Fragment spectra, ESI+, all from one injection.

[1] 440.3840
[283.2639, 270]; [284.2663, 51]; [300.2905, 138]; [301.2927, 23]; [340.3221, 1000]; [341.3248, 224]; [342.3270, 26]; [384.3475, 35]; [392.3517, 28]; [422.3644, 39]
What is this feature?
Ranked ion formulas (unconfirmed): C25H50N3O3+ (62% of fragment height). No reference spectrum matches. Retention 5.4 min.

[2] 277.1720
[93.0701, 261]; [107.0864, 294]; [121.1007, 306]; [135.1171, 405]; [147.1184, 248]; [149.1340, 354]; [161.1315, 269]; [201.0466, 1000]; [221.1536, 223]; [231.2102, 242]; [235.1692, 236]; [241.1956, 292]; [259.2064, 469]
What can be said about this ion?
Mass differences fit HCl to 241.1956. By mass alone: 135.1171 C10H15+, 121.1007 C9H13+, 107.0864 C8H11+, 93.0701 C7H9+. No confident formula. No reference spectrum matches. Retention 5.4 min.

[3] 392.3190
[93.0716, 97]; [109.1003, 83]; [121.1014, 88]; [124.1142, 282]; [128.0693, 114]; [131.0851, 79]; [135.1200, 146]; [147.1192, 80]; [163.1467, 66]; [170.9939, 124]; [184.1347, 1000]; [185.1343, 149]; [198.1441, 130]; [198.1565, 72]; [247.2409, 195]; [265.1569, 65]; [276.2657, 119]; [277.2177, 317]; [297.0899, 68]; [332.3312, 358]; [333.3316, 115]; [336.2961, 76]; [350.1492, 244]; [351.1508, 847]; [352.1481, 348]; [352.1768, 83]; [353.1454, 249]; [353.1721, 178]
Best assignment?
By mass alone: 131.0851 C10H11+, 121.1014 C9H13+. No confident formula. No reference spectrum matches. Retention 5.4 min.

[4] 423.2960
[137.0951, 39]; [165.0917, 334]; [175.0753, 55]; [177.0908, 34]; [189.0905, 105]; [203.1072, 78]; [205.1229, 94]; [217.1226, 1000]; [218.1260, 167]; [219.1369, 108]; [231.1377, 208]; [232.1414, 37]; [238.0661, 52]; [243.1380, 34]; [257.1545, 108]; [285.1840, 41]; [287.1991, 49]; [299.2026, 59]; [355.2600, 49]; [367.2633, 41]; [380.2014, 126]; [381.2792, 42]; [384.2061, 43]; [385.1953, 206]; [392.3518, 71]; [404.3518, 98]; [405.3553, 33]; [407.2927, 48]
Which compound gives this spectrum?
Ranked ion formulas (unconfirmed): C21H43O8+ (41% of fragment height). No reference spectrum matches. Retention 5.4 min.

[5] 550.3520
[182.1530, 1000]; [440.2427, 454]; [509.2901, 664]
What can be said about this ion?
Ion formula probably C29H53KNO6+. Another ion of the same compound would help confirm this. Retention 5.6 min.

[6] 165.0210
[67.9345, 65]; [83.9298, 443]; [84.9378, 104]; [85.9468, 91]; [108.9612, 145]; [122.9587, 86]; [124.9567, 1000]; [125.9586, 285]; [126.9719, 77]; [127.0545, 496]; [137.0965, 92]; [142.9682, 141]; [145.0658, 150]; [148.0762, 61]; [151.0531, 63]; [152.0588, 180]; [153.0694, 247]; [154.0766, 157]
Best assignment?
Reads as inorganic or metal-containing ion. Retention 5.6 min.

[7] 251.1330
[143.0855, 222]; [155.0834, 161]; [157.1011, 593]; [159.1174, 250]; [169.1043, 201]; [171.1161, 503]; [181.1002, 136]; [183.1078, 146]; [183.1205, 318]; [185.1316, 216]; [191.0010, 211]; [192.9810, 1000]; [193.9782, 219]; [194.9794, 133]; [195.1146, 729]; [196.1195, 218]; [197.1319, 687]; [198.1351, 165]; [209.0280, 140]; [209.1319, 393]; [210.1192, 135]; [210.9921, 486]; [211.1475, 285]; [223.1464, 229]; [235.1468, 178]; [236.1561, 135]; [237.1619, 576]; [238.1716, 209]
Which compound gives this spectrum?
By mass alone: 159.1174 C12H15+. No confident formula. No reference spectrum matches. Retention 5.6 min.

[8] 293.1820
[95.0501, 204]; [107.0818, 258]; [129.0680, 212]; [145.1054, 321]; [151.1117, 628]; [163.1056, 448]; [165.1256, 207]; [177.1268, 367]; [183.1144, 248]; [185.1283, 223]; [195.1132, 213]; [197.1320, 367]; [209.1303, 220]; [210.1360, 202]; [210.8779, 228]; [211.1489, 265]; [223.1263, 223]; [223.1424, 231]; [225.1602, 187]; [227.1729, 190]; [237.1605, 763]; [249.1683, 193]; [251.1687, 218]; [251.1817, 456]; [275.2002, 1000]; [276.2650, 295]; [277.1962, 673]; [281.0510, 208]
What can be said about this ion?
By mass alone: 107.0818 C3H11N2O2+. No confident formula. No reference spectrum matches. Retention 5.6 min.

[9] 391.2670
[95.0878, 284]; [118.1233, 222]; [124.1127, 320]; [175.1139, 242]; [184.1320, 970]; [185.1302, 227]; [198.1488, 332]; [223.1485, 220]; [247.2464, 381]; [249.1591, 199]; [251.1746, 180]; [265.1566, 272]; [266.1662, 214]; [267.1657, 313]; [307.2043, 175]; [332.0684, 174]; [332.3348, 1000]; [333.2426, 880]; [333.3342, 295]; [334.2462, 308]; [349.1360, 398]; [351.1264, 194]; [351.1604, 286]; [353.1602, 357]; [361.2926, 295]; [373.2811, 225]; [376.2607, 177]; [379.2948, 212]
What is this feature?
By mass alone: 124.1127 C8H14N+, 118.1233 C6H16NO+. No confident formula. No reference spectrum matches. Retention 5.6 min.

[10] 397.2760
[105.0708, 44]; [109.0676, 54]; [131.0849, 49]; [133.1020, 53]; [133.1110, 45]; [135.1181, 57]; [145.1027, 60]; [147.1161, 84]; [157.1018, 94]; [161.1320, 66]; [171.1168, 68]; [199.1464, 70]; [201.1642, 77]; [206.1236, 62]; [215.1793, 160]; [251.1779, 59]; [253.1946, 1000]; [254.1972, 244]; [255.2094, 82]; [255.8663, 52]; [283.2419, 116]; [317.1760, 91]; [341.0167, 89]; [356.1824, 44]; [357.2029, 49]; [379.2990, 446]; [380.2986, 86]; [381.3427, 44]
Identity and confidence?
By mass alone: 171.1168 C13H15+, 157.1018 C12H13+, 133.1020 C10H13+. No confident formula. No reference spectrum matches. Retention 5.6 min.

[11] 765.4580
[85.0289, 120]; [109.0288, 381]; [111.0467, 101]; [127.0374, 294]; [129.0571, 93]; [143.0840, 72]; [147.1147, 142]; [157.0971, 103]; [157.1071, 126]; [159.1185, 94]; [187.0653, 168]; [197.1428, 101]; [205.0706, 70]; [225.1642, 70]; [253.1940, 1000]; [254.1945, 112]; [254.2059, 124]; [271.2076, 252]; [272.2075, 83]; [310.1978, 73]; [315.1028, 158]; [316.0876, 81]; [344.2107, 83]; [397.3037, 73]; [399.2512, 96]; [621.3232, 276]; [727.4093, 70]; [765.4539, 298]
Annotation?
By mass alone: 109.0288 C6H5O2+, 85.0289 C4H5O2+. No confident formula. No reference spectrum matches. Retention 5.6 min.

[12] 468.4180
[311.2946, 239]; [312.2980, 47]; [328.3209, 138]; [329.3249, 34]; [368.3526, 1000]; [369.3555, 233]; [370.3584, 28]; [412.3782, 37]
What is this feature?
Ranked ion formulas (unconfirmed): C27H54N3O3+ (66% of fragment height). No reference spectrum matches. Retention 5.7 min.

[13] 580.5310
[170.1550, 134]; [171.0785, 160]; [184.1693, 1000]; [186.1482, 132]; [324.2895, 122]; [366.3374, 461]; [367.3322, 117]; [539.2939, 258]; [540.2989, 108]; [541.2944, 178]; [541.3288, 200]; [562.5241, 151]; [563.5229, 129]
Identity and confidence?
Ion formula probably C36H70NO4+. Retention 5.7 min.
Peak assignments: 170.1550 C10H20NO+ | 184.1693 C11H22NO+ | 324.2895 C20H38NO2+ | 366.3374 C23H44NO2+

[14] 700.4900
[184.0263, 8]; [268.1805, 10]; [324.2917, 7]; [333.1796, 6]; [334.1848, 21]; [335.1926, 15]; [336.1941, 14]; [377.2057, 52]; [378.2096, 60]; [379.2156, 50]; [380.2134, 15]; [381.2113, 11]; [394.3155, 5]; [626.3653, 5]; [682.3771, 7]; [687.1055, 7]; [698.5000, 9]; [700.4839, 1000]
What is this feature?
Ranked ion formulas (unconfirmed): C36H72NNaO8P+ (84% of fragment height). If right, neutral C36H72NO8P, [M+Na]+. If C36H72NNaO8P+: fragment formulas: 333.1796 C14H31NaO5P+, 324.2917 C20H38NO2+. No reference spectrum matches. Retention 5.7 min.

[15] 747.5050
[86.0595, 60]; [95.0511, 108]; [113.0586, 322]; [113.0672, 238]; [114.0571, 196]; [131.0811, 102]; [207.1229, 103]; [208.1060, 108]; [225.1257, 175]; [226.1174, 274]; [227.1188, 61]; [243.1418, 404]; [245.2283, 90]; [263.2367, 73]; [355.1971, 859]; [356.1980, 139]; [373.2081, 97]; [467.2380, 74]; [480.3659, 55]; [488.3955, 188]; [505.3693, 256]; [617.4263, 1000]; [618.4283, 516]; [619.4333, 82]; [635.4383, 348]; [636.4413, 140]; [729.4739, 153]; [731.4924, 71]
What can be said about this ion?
By mass alone: 131.0811 C5H11N2O2+, 86.0595 C4H8NO+. No confident formula. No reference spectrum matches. Retention 5.7 min.

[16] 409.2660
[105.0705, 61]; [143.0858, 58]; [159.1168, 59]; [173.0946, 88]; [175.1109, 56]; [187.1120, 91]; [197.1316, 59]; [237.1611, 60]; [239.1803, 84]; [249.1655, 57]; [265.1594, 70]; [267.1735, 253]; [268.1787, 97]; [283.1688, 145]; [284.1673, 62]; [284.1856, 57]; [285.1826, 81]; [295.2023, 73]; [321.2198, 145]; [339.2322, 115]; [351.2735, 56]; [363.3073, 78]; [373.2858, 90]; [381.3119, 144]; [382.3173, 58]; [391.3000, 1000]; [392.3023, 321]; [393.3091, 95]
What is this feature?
By mass alone: 159.1168 C12H15+, 143.0858 C11H11+, 105.0705 C8H9+. No confident formula. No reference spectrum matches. Retention 5.8 min.

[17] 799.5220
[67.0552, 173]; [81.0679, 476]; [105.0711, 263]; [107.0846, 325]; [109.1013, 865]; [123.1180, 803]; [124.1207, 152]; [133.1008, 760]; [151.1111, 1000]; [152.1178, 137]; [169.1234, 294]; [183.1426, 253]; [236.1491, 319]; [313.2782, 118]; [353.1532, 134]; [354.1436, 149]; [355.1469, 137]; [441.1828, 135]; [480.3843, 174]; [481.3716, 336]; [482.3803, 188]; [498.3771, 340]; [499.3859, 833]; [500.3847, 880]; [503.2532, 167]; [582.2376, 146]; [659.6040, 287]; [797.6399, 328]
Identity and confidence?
By mass alone: 169.1234 C10H17O2+, 133.1008 C10H13+, 109.1013 C8H13+. No confident formula. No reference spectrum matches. Retention 5.8 min.

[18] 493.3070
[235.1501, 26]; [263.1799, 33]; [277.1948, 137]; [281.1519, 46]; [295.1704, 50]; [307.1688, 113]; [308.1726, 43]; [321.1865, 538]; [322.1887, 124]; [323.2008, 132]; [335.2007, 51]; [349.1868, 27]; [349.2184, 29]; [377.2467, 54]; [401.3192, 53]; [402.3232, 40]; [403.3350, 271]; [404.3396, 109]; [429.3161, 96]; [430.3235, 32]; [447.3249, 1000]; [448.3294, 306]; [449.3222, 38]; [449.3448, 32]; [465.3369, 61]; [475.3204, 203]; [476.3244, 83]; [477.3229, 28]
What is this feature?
Ion formula probably C30H41N2O4+. Some main peaks are unassigned, so the spectrum may be mixed. Retention 5.9 min.

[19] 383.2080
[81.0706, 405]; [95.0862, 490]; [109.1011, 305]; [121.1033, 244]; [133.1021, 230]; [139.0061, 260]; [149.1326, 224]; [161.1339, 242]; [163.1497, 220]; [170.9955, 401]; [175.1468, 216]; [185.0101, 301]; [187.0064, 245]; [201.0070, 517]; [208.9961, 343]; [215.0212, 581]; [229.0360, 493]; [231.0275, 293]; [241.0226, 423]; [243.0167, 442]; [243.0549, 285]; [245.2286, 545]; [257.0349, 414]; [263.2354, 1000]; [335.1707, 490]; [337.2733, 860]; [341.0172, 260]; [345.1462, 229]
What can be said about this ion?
By mass alone: 149.1326 C11H17+, 133.1021 C10H13+, 109.1011 C8H13+, 95.0862 C7H11+, 81.0706 C6H9+. No confident formula. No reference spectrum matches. Retention 5.9 min.

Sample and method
Species: Lecanicillium psalliotae
Acquired on: Xevo TQ MS
Run details: medium: oats; strain: H35
Dataset: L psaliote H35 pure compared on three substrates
Keywords: Hyperparasite fungi
Repository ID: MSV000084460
